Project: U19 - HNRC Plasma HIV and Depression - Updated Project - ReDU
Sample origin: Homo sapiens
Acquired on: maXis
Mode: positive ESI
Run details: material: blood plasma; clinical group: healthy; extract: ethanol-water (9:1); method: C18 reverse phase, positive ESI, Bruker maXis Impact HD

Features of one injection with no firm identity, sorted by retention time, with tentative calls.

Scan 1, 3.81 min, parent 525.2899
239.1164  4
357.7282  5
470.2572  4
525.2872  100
Ion formula probably C22H46NaO12+. Another ion of the same compound would help confirm this.

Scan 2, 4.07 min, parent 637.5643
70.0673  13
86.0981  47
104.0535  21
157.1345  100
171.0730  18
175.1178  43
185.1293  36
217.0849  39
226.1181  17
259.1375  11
Small ions: 86.0981 C5H12N+.

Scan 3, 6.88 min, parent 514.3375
97.0302  20 <C5H5O2+>
125.0474  58 <C6H7NO2+•>
152.0719  46 <C8H10NO2+>
170.0816  20 <C8H12NO3+>
180.0651  26 <C9H10NO3+>
198.0760  100 <C9H12NO4+>
216.0877  42 <C9H14NO5+>
234.0975  29 <C9H16NO6+>
478.3162  40 <C27H44NO6+>
496.3233  20
Ion formula probably C27H48NO8+. Estimated probability 0.54.

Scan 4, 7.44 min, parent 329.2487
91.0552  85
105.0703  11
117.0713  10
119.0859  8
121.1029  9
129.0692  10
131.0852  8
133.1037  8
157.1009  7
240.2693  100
Ion formula probably C22H33O2+.
